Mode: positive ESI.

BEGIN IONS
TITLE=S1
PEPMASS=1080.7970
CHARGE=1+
83.0860 48 C6H11+
85.1016 172 C6H13+
87.0445 209 C4H7O2+
89.0601 999 C4H9O2+
97.1015 70 C7H13+
99.1170 21
111.1170 39
117.0911 126 C6H13O2+
131.0702 48 C6H11O3+
133.0859 478 C6H13O3+
161.1170 24
175.0964 34
177.1120 137 C8H17O4+
221.1378 21
END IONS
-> C54H114NO19+; most likely C54H110O19 as [M+NH4]+. No structure assigned. Likely class: Organooxygen compounds. Estimated probability 0.88. Retention time: 483 s.
Chance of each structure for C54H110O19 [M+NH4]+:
  CCCCCCCCCCCCCCCCCCOCCOCCOCCOCCOCCOCCOCCOCCOCCOCCOCCOCCOCCOCCOCCOCCOCCOCCO: 0.48
  something else: 0.52

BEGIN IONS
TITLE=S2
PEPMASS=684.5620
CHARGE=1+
83.0860 46 C6H11+
85.1017 170 C6H13+
87.0445 70 C4H7O2+
89.0602 999
97.1015 75 C7H13+
111.1171 40 C8H15+
117.0911 75 C6H13O2+
133.0859 554
177.1120 182
221.1381 34
341.3407 48 C22H45O2+
415.2533 36
667.5347 61 C36H75O10+ (NH3 lost)
684.5621 26 C36H78NO10+ precursor
END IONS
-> Tentatively CCCCCCCCCCCCCCCCCCOCCOCCOCCOCCOCCOCCOCCOCCOCCO or a related isomer (C36H74O10, [M+NH4]+). Estimated probability 0.54. Retention time: 498 s.
Chance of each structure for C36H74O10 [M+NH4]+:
  CCCCCCCCCCCCCCCCCCOCCOCCOCCOCCOCCOCCOCCOCCOCCO: 0.54
  something else: 0.46

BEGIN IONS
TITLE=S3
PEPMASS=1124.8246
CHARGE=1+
83.0860 43 C6H11+
85.1017 151 C6H13+
87.0445 226 C4H7O2+
89.0602 999 C4H9O2+
97.1015 60 C7H13+
111.1171 36
117.0912 127 C6H13O2+
131.0701 54 C6H11O3+
133.0859 481 C6H13O3+
161.1170 28
175.0965 30
177.1119 138 C8H17O4+
221.1382 21
341.3410 22
END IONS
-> Tentatively CCCCCCCCCCCCCCCCCCOCCOCCOCCOCCOCCOCCOCCOCCOCCOCCOCCOCCOCCOCCOCCOCCOCCOCCOCCO or a related isomer (C56H114O20, [M+NH4]+). Estimated probability 0.51. Retention time: 481 s.
Chance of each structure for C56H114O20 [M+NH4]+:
  CCCCCCCCCCCCCCCCCCOCCOCCOCCOCCOCCOCCOCCOCCOCCOCCOCCOCCOCCOCCOCCOCCOCCOCCOCCO: 0.41
  something else: 0.59

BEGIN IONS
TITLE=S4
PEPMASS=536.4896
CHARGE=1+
83.0860 53 C6H11+
85.1017 168 C6H13+
87.0447 75 C4H7O2+
89.0602 999
97.1015 66 C7H13+
117.0911 40
133.0859 747
151.0968 64 C6H15O4+
177.1120 189
239.1488 345 C10H23O6+
341.3409 52
468.2077 50
491.4302 836 C28H59O6+ (C2H7N lost)
536.4860 386 C30H66NO6+ precursor
END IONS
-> C30H66NO6+; most likely C30H62O6 as [M+NH4]+. No structure assigned. Estimated probability 0.89. Retention time: 505 s.
Chance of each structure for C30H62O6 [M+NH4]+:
  CCCCCCCCCCCCCCCCCCCCOCCOCCOCCOCCOCCO (in silico): 0.15
  something else: 0.85

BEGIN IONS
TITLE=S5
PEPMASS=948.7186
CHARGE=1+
83.0860 47 C6H11+
85.1016 167 C6H13+
87.0445 162 C4H7O2+
89.0602 999 C4H9O2+
97.1015 75 C7H13+
111.1170 39
117.0911 109 C6H13O2+
131.0703 45 C6H11O3+
133.0859 487 C6H13O3+
161.1170 26
175.0965 27
177.1120 145 C8H17O4+
221.1380 25
341.3412 25
END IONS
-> C48H102NO16+; most likely C48H98O16 as [M+NH4]+. No structure assigned. Estimated probability 0.89. Retention time: 486 s.
Chance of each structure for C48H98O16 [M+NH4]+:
  CCCCCCCCCCCCCCCCCCOCCOCCOCCOCCOCCOCCOCCOCCOCCOCCOCCOCCOCCOCCOCCO: 0.48
  something else: 0.52

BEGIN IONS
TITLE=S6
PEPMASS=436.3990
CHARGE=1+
83.0860 24
85.1017 145 C6H13+
89.0602 927
97.1015 47 C7H13+
107.0706 60 C4H11O3+
133.0859 358
149.0232 60
151.0965 57 C6H15O4+
177.1120 101
195.1225 352 C8H19O5+
313.3083 23
394.3005 176
395.3034 999
419.3727 355 C24H51O5+ (NH3 lost)
END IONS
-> C24H54NO5+; most likely C24H50O5 as [M+NH4]+. No structure assigned. Estimated probability 0.99. Retention time: 470 s.
Chance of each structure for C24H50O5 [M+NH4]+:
  2-[2-[2-(2-hexadecoxyethoxy)ethoxy]ethoxy]ethanol, CCCCCCCCCCCCCCCCOCCOCCOCCOCCO: 0.48
  something else: 0.52

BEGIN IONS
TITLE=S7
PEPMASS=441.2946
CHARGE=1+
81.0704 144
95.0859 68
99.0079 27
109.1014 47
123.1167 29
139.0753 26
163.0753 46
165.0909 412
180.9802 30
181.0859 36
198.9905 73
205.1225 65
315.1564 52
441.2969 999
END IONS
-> Fragments with one fitting formula: 123.1167 C9H15+, 109.1014 C8H13+, 99.0079 C4H3O3+, 95.0859 C7H11+, 81.0704 C6H9+. Candidate ion formulas, none certain: C23H41N2O6+, score 0.17. Retention time: 484 s.

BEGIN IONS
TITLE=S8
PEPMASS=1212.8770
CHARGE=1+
83.0861 51 C6H11+
85.1017 165 C6H13+
87.0446 233 C4H7O2+
89.0602 999 C4H9O2+
97.1015 67 C7H13+
99.1172 20
111.1172 38
113.0599 23
117.0912 126 C6H13O2+
131.0704 53 C6H11O3+
133.0859 447 C6H13O3+
161.1171 29
175.0968 22
177.1122 128 C8H17O4+
END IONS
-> C60H126NO22+; most likely C60H122O22 as [M+NH4]+. No structure assigned. Estimated probability 0.81. Retention time: 479 s.
Chance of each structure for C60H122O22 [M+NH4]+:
  CCCCCCCCCCCCCCCCCCOCCOCCOCCOCCOCCOCCOCCOCCOCCOCCOCCOCCOCCOCCOCCOCCOCCOCCOCCOCCOCCO: 0.42
  something else: 0.58

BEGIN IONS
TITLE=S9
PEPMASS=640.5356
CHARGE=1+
83.0860 49 C6H11+
85.1017 172 C6H13+
87.0445 53 C4H7O2+
89.0602 999
97.1015 71 C7H13+
111.1170 43 C8H15+
117.0911 61 C6H13O2+
133.0858 557
177.1120 185
221.1381 33
341.3411 56 C22H45O2+
371.2271 51 C16H35O9+
623.5086 93 C34H71O9+ (NH3 lost)
640.5362 28 C34H74NO9+ precursor
END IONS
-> Tentatively CCCCCCCCCCCCCCCCCCOCCOCCOCCOCCOCCOCCOCCOCCO or a related isomer (C34H70O9, [M+NH4]+). Estimated probability 0.63. Retention time: 498 s.
Chance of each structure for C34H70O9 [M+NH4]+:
  CCCCCCCCCCCCCCCCCCOCCOCCOCCOCCOCCOCCOCCOCCO: 0.63
  something else: 0.37

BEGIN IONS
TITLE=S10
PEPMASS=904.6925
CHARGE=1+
83.0860 48 C6H11+
85.1017 165 C6H13+
87.0445 148 C4H7O2+
89.0602 999 C4H9O2+
97.1015 72 C7H13+
111.1171 42 C8H15+
117.0911 106 C6H13O2+
131.0702 36
133.0859 490 C6H13O3+
175.0964 23
177.1119 142 C8H17O4+
221.1379 29
341.3409 32
904.6907 27 C46H98NO15+ precursor
END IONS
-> C46H98NO15+; most likely C46H94O15 as [M+NH4]+. No structure assigned. Likely class: Organooxygen compounds. Estimated probability 0.88. Retention time: 488 s.
Chance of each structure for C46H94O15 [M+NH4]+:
  CCCCCCCCCCCCCCCCCCOCCOCCOCCOCCOCCOCCOCCOCCOCCOCCOCCOCCOCCOCCO: 0.48
  something else: 0.52

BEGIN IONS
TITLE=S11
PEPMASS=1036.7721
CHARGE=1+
83.0860 46 C6H11+
85.1017 165 C6H13+
87.0445 206 C4H7O2+
89.0602 999 C4H9O2+
97.1015 76 C7H13+
111.1170 39
117.0911 115 C6H13O2+
131.0702 43 C6H11O3+
133.0859 481 C6H13O3+
161.1170 26
175.0965 32
177.1120 133 C8H17O4+
221.1380 25
341.3407 25
END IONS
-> C52H110NO18+; most likely C52H106O18 as [M+NH4]+. No structure assigned. Estimated probability 0.84. Retention time: 484 s.
Chance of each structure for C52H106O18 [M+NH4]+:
  CCCCCCCCCCCCCCCCCCOCCOCCOCCOCCOCCOCCOCCOCCOCCOCCOCCOCCOCCOCCOCCOCCOCCO: 0.48
  something else: 0.52

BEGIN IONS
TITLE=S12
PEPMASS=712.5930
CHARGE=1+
85.1017 160 C6H13+
87.0445 103 C4H7O2+
89.0602 999
97.1016 99 C7H13+
100.0760 86
111.1169 60 C8H15+
117.0911 149 C6H13O2+
133.0859 617
177.1120 167
341.3404 75
385.3660 55
415.2533 62 C18H39O10+
667.5378 162 C36H75O10+ (C2H7N lost)
712.5929 500 C38H82NO10+ precursor
END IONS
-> Ion formula probably C38H82NO10+. Estimated probability 0.58. Retention time: 500 s.
Chance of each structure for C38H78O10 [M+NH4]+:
  CCCCCCCCCCOCCOCCOCCOCCOCCOCCOCCOCCOCCOCCCCCCCCCC: 0.20
  CCCCCCCCCCCCCCCCCCCCOCCOCCOCCOCCOCCOCCOCCOCCOCCO (in silico): 0.06
  something else: 0.74

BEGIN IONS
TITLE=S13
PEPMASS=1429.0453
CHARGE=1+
81.0704 93 C6H9+
85.0652 48 C5H9O+
87.0446 190 C4H7O2+
97.0651 131 C6H9O+
99.0808 329 C6H11O+
101.0965 131 C6H13O+
115.0756 453 C6H11O2+
117.0912 999 C6H13O2+
127.1117 44 C8H15O+
157.1222 159 C9H17O2+
159.1381 66 C9H19O2+
175.1327 366 C9H19O3+
215.1643 53 C12H23O3+
233.1747 130 C12H25O4+
END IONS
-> [M+NH4]+ of C72H146O25; best candidate, uncertain: CC(O)COC(C)COC(C)COC(C)COC(C)COC(C)COC(C)COC(C)COC(C)COC(C)COC(C)COC(C)COC(C)COC(C)COC(C)COC(C)COC(C)COC(C)COC(C)COC(C)COC(C)COC(C)COC(C)COC(C)CO. Estimated probability 0.65. Retention time: 482 s.
Chance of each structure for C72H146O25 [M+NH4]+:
  CC(O)COC(C)COC(C)COC(C)COC(C)COC(C)COC(C)COC(C)COC(C)COC(C)COC(C)COC(C)COC(C)COC(C)COC(C)COC(C)COC(C)COC(C)COC(C)COC(C)COC(C)COC(C)COC(C)COC(C)CO: 0.65
  something else: 0.35

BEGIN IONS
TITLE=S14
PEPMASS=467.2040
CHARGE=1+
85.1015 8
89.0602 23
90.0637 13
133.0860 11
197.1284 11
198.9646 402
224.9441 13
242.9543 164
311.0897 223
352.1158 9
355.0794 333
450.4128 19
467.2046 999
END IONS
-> Candidate ion formulas, none certain: C20H36O10P+, score 0.59; C22H36KO8+, score 0.15. Top candidate: [M+H]+ of C20H35O10P. Under C20H36O10P+: assigned ions: 355.0794 C12H20O10P+, 311.0897 C11H20O8P+, 242.9543 C4H4O10P+, 198.9646 C3H4O8P+, 89.0602 C4H9O2+. Retention time: 505 s.

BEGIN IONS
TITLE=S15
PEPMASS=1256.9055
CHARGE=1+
83.0861 43 C6H11+
85.1017 179 C6H13+
87.0446 296 C4H7O2+
89.0602 999 C4H9O2+
97.1017 72 C7H13+
111.1170 48 C8H15+
113.0602 30
115.0760 20
117.0912 140 C6H13O2+
131.0701 69 C6H11O3+
133.0859 501 C6H13O3+
161.1174 25
175.0963 32
177.1122 111 C8H17O4+
END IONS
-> C62H130NO23+; most likely C62H126O23 as [M+NH4]+. No structure assigned. Estimated probability 0.73. Retention time: 479 s.
Chance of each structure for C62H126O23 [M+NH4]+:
  CCCCCCCCCCCCCCCCCCOCCOCCOCCOCCOCCOCCOCCOCCOCCOCCOCCOCCOCCOCCOCCOCCOCCOCCOCCOCCOCCOCCO: 0.41
  something else: 0.59

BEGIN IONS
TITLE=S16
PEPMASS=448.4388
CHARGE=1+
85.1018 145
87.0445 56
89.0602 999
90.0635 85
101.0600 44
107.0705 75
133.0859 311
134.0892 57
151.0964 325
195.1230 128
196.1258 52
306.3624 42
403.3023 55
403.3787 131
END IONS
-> Fragments with one fitting formula: 133.0859 C6H13O3+, 107.0705 C4H11O3+, 89.0602 C4H9O2+, 87.0445 C4H7O2+, 85.1018 C6H13+. Possible markers: 133.0859 (polyethylene glycol unit), 89.0602 (polyethylene glycol unit). Retention time: 506 s.

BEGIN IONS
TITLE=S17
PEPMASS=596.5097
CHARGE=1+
83.0860 51 C6H11+
85.1017 183 C6H13+
87.0445 37
89.0602 999
97.1016 74 C7H13+
111.1171 51 C8H15+
117.0912 49 C6H13O2+
133.0859 575
177.1120 182
221.1380 34
327.2010 89 C14H31O8+
341.3411 46
385.3669 31
579.4828 132 C32H67O8+ (NH3 lost)
END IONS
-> Tentatively CCCCCCCCCCCCCCCCCCOCCOCCOCCOCCOCCOCCOCCO or a related isomer (C32H66O8, [M+NH4]+). Estimated probability 0.66. Retention time: 500 s.
Chance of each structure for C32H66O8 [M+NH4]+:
  CCCCCCCCCCCCCCCCCCOCCOCCOCCOCCOCCOCCOCCO: 0.66
  something else: 0.34

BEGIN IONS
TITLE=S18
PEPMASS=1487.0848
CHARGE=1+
81.0704 101 C6H9+
87.0446 211 C4H7O2+
97.0653 188 C6H9O+
99.0809 296 C6H11O+
101.0965 95 C6H13O+
115.0756 530 C6H11O2+
117.0912 999 C6H13O2+
127.1116 48 C8H15O+
157.1220 153 C9H17O2+
159.1382 53 C9H19O2+
175.1328 394 C9H19O3+
233.1740 138
306.3748 44
467.2037 42
END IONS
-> C75H156NO26+; most likely C75H152O26 as [M+NH4]+. No structure assigned. Estimated probability 0.80. Retention time: 494 s.
Chance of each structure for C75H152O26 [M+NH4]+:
  CC(O)COC(C)COC(C)COC(C)COC(C)COC(C)COC(C)COC(C)COC(C)COC(C)COC(C)COC(C)COC(C)COC(C)COC(C)COC(C)COC(C)COC(C)COC(C)COC(C)COC(C)COC(C)COC(C)COC(C)COC(C)CO: 0.49
  something else: 0.51

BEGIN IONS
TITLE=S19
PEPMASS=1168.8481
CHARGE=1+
83.0860 47 C6H11+
85.1017 154 C6H13+
87.0445 250 C4H7O2+
89.0602 999 C4H9O2+
97.1015 61 C7H13+
111.1170 37
113.0598 23
117.0911 124 C6H13O2+
131.0703 56 C6H11O3+
133.0859 448 C6H13O3+
161.1171 25
175.0961 33
177.1119 126 C8H17O4+
END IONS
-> Tentatively CCCCCCCCCCCCCCCCCCOCCOCCOCCOCCOCCOCCOCCOCCOCCOCCOCCOCCOCCOCCOCCOCCOCCOCCOCCOCCO or a related isomer (C58H118O21, [M+NH4]+). Estimated probability 0.53. Retention time: 481 s.
Chance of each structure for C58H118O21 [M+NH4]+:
  CCCCCCCCCCCCCCCCCCOCCOCCOCCOCCOCCOCCOCCOCCOCCOCCOCCOCCOCCOCCOCCOCCOCCOCCOCCOCCO: 0.53
  something else: 0.47

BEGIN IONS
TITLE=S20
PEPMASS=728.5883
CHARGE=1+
83.0861 53 C6H11+
85.1017 166 C6H13+
87.0445 75 C4H7O2+
89.0602 999
97.1015 79 C7H13+
111.1170 49 C8H15+
117.0911 81 C6H13O2+
133.0859 527
177.1120 175
221.1383 31
341.3409 49 C22H45O2+
385.3664 28
711.5610 47 C38H79O11+ (NH3 lost)
728.5883 38 C38H82NO11+ precursor
END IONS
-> Tentatively CCCCCCCCCCCCCCCCCCOCCOCCOCCOCCOCCOCCOCCOCCOCCOCCO or a related isomer (C38H78O11, [M+NH4]+). Estimated probability 0.53. Retention time: 495 s.
Chance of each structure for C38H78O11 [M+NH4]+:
  CCCCCCCCCCCCCCCCCCOCCOCCOCCOCCOCCOCCOCCOCCOCCOCCO: 0.53
  something else: 0.47

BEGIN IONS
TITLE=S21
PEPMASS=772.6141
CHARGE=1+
83.0860 54 C6H11+
85.1017 170 C6H13+
87.0446 97 C4H7O2+
89.0602 999 C4H9O2+
97.1016 74 C7H13+
111.1170 44 C8H15+
117.0911 94 C6H13O2+
131.0701 28
133.0859 523 C6H13O3+
177.1120 164 C8H17O4+
221.1379 36
341.3407 44 C22H45O2+
755.5863 40 C40H83O12+ (NH3 lost)
772.6131 39 C40H86NO12+ precursor
END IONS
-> Likely CCCCCCCCCCCCCCCCCCOCCOCCOCCOCCOCCOCCOCCOCCOCCOCCOCCO or a close isomer (C40H82O12, [M+NH4]+). Estimated probability 0.71. Retention time: 494 s.
Chance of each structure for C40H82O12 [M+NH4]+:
  CCCCCCCCCCCCCCCCCCOCCOCCOCCOCCOCCOCCOCCOCCOCCOCCOCCO: 0.71
  something else: 0.29

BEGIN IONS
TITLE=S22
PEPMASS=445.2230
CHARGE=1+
89.0602 21
162.1273 24
179.1543 23
202.9620 999 C4H4NaO6S+
220.9725 984 C4H6NaO7S+
235.1302 33
243.9875 22
315.0866 45 C12H20NaO6S+ (C8H18O lost)
333.0976 182 C12H22NaO7S+ (C8H16 lost)
445.2207 41 C20H38NaO7S+ precursor
END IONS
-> Likely Docusate, CCCCC(CC)COC(=O)CC(C(=O)OCC(CC)CCCC)S(=O)(=O)O (C20H38O7S, [M+Na]+). Estimated probability 0.89. Retention time: 490 s.
Chance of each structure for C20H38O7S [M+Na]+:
  Docusate, CCCCC(CC)COC(=O)CC(C(=O)OCC(CC)CCCC)S(=O)(=O)O: 0.89
  something else: 0.11

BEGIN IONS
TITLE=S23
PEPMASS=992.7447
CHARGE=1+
83.0861 47 C6H11+
85.1017 164 C6H13+
87.0446 176 C4H7O2+
89.0602 999 C4H9O2+
97.1015 68 C7H13+
111.1171 42 C8H15+
117.0911 114 C6H13O2+
131.0703 46 C6H11O3+
133.0859 495 C6H13O3+
161.1171 25
175.0964 26
177.1120 148 C8H17O4+
221.1384 22
341.3411 24
END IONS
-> Tentatively CCCCCCCCCCCCCCCCCCOCCOCCOCCOCCOCCOCCOCCOCCOCCOCCOCCOCCOCCOCCOCCOCCO or a related isomer (C50H102O17, [M+NH4]+). Estimated probability 0.53. Retention time: 485 s.
Chance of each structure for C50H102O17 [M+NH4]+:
  CCCCCCCCCCCCCCCCCCOCCOCCOCCOCCOCCOCCOCCOCCOCCOCCOCCOCCOCCOCCOCCOCCO: 0.53
  CC(C)CCCCCCCCCCCCCCCOCCOCCOCCOCCOCCOCCOCCOCCOCCOCCOCCOCCOCCOCCOCCOCCO: 0.04
  something else: 0.43

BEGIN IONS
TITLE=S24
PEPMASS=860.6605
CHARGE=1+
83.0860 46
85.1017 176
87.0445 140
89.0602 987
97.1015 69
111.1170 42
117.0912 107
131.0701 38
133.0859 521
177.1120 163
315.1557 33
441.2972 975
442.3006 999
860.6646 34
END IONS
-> Fragments with one fitting formula: 133.0859 C6H13O3+, 117.0912 C6H13O2+, 97.1015 C7H13+, 89.0602 C4H9O2+, 87.0445 C4H7O2+, 85.1017 C6H13+. Possible markers: 133.0859 (polyethylene glycol unit), 89.0602 (polyethylene glycol unit). Retention time: 495 s.

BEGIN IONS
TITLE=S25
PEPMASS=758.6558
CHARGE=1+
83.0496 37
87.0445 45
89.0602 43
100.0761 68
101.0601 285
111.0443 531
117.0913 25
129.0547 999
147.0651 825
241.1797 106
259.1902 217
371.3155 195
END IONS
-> Fragments with one fitting formula: 129.0547 C6H9O3+, 111.0443 C6H7O2+, 101.0601 C5H9O2+, 100.0761 C5H10NO+. Retention time: 474 s.

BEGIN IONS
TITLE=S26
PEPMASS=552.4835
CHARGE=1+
83.0861 40 C6H11+
85.1017 179 C6H13+
87.0446 26
89.0602 999
97.1016 60 C7H13+
99.1172 24
111.1171 38
117.0912 32
133.0859 505
177.1120 161
195.1224 26
283.1748 129 C12H27O7+
341.3410 41
535.4567 165 C30H63O7+ (NH3 lost)
END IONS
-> Likely CCCCCCCCCCCCCCCCCCOCCOCCOCCOCCOCCOCCO or a close isomer (C30H62O7, [M+NH4]+). Estimated probability 0.71. Retention time: 504 s.
Chance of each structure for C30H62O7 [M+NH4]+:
  CCCCCCCCCCCCCCCCCCOCCOCCOCCOCCOCCOCCO: 0.71
  something else: 0.29

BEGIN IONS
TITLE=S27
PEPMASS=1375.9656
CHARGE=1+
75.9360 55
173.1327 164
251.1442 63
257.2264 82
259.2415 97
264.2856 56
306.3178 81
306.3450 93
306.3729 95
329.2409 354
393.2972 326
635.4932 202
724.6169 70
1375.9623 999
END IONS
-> Ion formula probably C69H140NaO24+. Another ion of the same compound would help confirm this. Retention time: 470 s.

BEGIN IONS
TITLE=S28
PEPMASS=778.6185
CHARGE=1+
83.0496 37
101.0601 258 C5H9O2+
111.0443 471 C6H7O2+
113.1327 28
129.0547 870 C6H9O3+
147.0651 750 C6H11O4+
149.0232 999 C8H5O3+
167.0337 176 C8H7O4+
241.1796 101 C14H25O3+
259.1902 207 C14H27O4+
279.1588 49 C16H23O4+
371.3153 154 C22H43O4+
391.2839 25
END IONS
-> Ion formula probably C46H84NO8+. Estimated probability 0.53. Retention time: 470 s.

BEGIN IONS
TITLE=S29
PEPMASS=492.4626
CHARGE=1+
83.0861 37
85.1017 147 C6H13+
87.0445 51 C4H7O2+
89.0602 999
90.0636 36
97.1014 60 C7H13+
107.0707 89 C4H11O3+
133.0860 534
151.0968 61 C6H15O4+
154.1225 32
177.1121 135
195.1226 460 C8H19O5+
447.4047 845 C26H55O5+ (C2H7N lost)
492.4644 191 C28H62NO5+ precursor
END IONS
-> Tentatively 2-[2-[2-(2-icosoxyethoxy)ethoxy]ethoxy]ethanol, CCCCCCCCCCCCCCCCCCCCOCCOCCOCCOCCO or a related isomer (C28H58O5, [M+NH4]+). Estimated probability 0.52. Retention time: 505 s.
Chance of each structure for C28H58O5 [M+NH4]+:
  2-[2-[2-(2-icosoxyethoxy)ethoxy]ethoxy]ethanol, CCCCCCCCCCCCCCCCCCCCOCCOCCOCCOCCO: 0.52
  CC(C)CCCC(C)CCCC(C)CCCC(C)CCOCCOCCOCCOCCO (in silico): 0.03
  something else: 0.45

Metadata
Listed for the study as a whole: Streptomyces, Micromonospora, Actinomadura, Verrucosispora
Mass spectrometer: Q Exactive
Time: 7 days
Extract: ethyl acetate
Strain: PTE-005
Method: Q Exactive, C18, positive mode
Material: bacterial culture crude extract
Medium: medium A1
Study: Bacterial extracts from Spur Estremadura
